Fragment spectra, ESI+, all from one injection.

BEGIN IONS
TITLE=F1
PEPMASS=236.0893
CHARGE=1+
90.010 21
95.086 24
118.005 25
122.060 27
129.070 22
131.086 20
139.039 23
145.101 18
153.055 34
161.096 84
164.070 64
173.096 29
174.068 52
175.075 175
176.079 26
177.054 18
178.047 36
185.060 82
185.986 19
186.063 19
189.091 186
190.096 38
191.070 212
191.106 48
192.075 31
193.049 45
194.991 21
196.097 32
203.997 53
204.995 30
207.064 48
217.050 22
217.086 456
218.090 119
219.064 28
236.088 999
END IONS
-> Best ion formula, uncertain: C10H15NNaO4+. Another ion of the same compound would help confirm this. RT = 94 s

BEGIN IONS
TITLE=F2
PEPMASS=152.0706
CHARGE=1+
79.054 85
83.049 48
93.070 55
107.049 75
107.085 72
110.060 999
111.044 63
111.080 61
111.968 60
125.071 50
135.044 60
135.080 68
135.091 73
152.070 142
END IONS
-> Tentatively Acetaminophen, CC(=O)Nc1ccc(O)cc1 (C8H9NO2, [M+H]+). RT = 95 s.
Fragment ions: 152.070 C8H10NO2+ precursor | 135.044 C8H7O2+ loss of NH3 | 111.044 C6H7O2+ loss of C2H3N | 110.060 C6H8NO+ loss of C2H2O | 107.049 C7H7O+ loss of CH3NO | 93.070 C7H9+ loss of CHNO2 | 83.049 C5H7O+ loss of C3H3NO | 79.054 C6H7+ loss of C2H3NO2
Chance of each structure for C8H9NO2 [M+H]+: Acetaminophen, CC(=O)Nc1ccc(O)cc1 51% | 3-Acetamidophenol, CC(=O)Nc1cccc(O)c1 13% | N-(6-oxocyclohexa-1,4-dien-1-yl)acetamide, CC(=O)NC1=CCC=CC1=O 3% | other 33%

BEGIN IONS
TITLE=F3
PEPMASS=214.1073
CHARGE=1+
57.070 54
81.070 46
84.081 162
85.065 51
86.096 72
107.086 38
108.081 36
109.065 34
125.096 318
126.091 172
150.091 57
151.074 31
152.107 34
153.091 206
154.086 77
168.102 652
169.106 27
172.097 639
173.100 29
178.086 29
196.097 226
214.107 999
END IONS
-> Likely formula C10H15NO4 ([M+H]+, ion C10H16NO4+). This scan alone may not settle the call. RT = 97 s.
Fragment ions: 214.107 C10H16NO4+ precursor | 196.097 C10H14NO3+ loss of H2O | 178.086 C10H12NO2+ loss of 2 H2O | 172.097 C8H14NO3+ loss of C2H2O | 168.102 C9H14NO2+ loss of CH2O2 | 154.086 C8H12NO2+ loss of C2H4O2 | 153.091 C9H13O2+ loss of CH3NO2 | 152.107 C9H14NO+ loss of CH2O3 | 150.091 C9H12NO+ loss of CH2O2 + H2O | 126.091 C7H12NO+ loss of C3H4O3 | 125.096 C8H13O+ loss of C2H3NO3 | 109.065 C7H9O+ | 108.081 C7H10N+ | 107.086 C8H11+ | 86.096 C5H12N+ | 85.065 C5H9O+ | 84.081 C5H10N+ | 81.070 C6H9+ | 57.070 C4H9+

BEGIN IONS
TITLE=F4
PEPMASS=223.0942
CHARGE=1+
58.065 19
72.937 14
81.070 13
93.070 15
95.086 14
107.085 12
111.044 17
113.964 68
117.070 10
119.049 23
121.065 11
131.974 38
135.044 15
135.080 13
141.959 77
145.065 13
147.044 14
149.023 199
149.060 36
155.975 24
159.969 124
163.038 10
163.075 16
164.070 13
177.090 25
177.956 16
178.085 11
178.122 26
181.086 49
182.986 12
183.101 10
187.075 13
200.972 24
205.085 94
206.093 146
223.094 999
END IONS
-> Best ion formula, uncertain: C10H16NaO4+. Another ion of the same compound would help confirm this. RT = 99 s

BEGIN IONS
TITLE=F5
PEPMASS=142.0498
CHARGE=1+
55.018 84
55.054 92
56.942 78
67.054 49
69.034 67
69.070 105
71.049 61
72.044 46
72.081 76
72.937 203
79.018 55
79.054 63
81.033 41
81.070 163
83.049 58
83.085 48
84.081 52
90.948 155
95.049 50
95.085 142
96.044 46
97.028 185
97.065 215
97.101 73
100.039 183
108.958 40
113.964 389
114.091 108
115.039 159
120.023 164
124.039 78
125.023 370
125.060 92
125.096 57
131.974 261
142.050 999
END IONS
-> Ion formula C6H8NO3+; adduct and structure open. This scan alone may not settle the call. RT = 100 s

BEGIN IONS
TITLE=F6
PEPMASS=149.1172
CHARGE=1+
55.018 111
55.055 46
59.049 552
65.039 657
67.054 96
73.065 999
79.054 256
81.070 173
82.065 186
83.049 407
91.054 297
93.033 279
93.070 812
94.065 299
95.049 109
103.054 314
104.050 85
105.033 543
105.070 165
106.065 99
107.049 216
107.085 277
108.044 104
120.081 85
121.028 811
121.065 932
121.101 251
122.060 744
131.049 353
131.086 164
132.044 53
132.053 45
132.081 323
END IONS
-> Likely formula C7H16O3 ([M+H]+, ion C7H17O3+). RT = 100 s

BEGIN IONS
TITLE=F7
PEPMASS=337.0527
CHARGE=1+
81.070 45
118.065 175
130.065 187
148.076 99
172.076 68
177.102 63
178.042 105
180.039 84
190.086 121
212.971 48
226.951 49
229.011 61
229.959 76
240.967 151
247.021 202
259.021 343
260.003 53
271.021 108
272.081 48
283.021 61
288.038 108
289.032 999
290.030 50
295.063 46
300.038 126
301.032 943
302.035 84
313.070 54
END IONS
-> Likely metal adduct ion. RT = 101 s

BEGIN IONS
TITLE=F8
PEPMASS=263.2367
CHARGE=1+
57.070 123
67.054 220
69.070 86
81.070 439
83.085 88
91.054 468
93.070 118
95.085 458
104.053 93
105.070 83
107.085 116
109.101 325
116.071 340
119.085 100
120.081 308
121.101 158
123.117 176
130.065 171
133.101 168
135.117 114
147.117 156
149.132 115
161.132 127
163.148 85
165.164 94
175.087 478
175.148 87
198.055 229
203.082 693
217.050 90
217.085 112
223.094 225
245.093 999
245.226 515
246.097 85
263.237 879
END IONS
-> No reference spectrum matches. No confident formula. Precursor loses H2O to 245.226. Small ions: 165.164 C12H21+, 163.148 C12H19+, 161.132 C12H17+, 149.132 C11H17+, 147.117 C11H15+, 135.117 C10H15+, 123.117 C9H15+, 119.085 C9H11+, 109.101 C8H13+, 107.085 C8H11+, 105.070 C8H9+, 95.085 C7H11+, 93.070 C7H9+, 91.054 C7H7+, 83.085 C6H11+, 81.070 C6H9+, 69.070 C5H9+, 67.054 C5H7+, 57.070 C4H9+. RT = 101 s

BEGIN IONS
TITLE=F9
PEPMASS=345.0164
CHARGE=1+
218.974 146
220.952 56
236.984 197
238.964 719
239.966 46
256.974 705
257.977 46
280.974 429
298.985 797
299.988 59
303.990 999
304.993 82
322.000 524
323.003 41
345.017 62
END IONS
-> Likely inorganic or metal-containing ion. RT = 102 s

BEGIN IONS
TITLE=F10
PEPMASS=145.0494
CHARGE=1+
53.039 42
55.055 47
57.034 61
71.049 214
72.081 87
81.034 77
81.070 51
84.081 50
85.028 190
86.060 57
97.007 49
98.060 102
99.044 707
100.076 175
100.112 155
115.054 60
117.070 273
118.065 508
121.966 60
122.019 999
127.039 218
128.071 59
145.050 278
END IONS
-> Ion formula C6H9O4+; adduct and structure open. RT = 105 s

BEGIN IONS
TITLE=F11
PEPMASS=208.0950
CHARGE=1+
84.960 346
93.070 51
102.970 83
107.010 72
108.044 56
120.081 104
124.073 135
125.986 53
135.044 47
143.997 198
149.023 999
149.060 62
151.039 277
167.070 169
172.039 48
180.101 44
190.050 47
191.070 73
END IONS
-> Best ion formula, uncertain: C9H15NNaO3+. Another ion of the same compound would help confirm this. Much of the strong signal is not assigned to this ion. RT = 108 s

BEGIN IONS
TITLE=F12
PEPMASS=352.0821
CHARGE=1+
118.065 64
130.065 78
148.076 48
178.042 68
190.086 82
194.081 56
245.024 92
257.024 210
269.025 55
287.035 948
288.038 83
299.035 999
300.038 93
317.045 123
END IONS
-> Tentatively CC(=O)Nc1ccc(C(O)C(CO)NC(=O)C(Cl)Cl)cc1 (C13H16Cl2N2O4, [M+NH4]+). Class: Benzene and substituted derivatives. RT = 109 s.
Fragment ions: 317.045 C13H15Cl2N2O3+ loss of H2O + NH3 | 299.035 C13H13Cl2N2O2+ loss of 2 H2O + NH3 | 287.035 C12H13Cl2N2O2+ loss of CH7NO2 | 269.025 C12H11Cl2N2O+ loss of CH9NO3 | 257.024 C11H11Cl2N2O+ loss of C2H9NO3 | 245.024 C10H11Cl2N2O+ | 194.081 C10H12NO3+ | 190.086 C11H12NO2+ | 178.042 C10H9ClN+ | 148.076 C9H10NO+ | 130.065 C9H8N+ | 118.065 C8H8N+
Chance of each structure for C13H16Cl2N2O4 [M+NH4]+: CC(=O)Nc1ccc(C(O)C(CO)NC(=O)C(Cl)Cl)cc1 67% | CC(=O)Nc1cccc(C(O)C(CO)NC(=O)C(Cl)Cl)c1 (in silico) 3% | other 30%

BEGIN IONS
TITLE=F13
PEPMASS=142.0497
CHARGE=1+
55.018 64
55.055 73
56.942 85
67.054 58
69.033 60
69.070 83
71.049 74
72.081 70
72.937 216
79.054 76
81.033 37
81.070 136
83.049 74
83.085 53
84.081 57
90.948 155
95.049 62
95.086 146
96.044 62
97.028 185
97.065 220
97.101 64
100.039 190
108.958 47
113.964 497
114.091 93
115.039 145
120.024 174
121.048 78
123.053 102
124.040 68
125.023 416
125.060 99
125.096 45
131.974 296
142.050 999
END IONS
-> Ion formula C6H8NO3+; adduct and structure open. This scan alone may not settle the call. RT = 110 s

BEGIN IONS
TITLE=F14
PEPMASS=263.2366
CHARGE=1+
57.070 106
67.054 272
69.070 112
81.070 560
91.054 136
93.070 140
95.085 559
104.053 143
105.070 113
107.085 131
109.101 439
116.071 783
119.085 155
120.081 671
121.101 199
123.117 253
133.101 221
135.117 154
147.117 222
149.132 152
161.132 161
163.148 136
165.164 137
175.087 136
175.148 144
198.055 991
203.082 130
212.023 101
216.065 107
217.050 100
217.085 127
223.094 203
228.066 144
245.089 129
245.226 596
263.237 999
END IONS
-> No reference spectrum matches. No confident formula. Precursor loses H2O to 245.226. Small ions: 165.164 C12H21+, 163.148 C12H19+, 161.132 C12H17+, 149.132 C11H17+, 147.117 C11H15+, 135.117 C10H15+, 123.117 C9H15+, 119.085 C9H11+, 109.101 C8H13+, 107.085 C8H11+, 105.070 C8H9+, 95.085 C7H11+, 93.070 C7H9+, 91.054 C7H7+, 81.070 C6H9+, 69.070 C5H9+, 67.054 C5H7+, 57.070 C4H9+. RT = 112 s

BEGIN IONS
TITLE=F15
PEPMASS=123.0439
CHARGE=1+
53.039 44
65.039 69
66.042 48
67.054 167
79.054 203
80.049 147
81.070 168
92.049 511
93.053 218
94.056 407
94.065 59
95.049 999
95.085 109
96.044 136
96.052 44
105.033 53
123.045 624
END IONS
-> Likely formula C7H6O2 ([M+H]+, ion C7H7O2+). RT = 115 s

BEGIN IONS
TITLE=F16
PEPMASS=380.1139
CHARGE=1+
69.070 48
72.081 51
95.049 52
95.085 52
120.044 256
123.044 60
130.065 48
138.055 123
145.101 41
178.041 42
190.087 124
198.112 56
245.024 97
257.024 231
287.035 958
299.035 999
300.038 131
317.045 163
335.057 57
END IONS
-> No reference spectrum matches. No confident formula. Small ions: 138.055 C7H8NO2+, 123.044 C7H7O2+, 95.085 C7H11+, 95.049 C6H7O+, 72.081 C4H10N+. RT = 115 s

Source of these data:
Source: Alternaria
MS platform: Q Exactive
This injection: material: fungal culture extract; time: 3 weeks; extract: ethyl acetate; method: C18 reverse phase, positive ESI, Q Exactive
Title: Chemical and Genetic Fungal Diversity
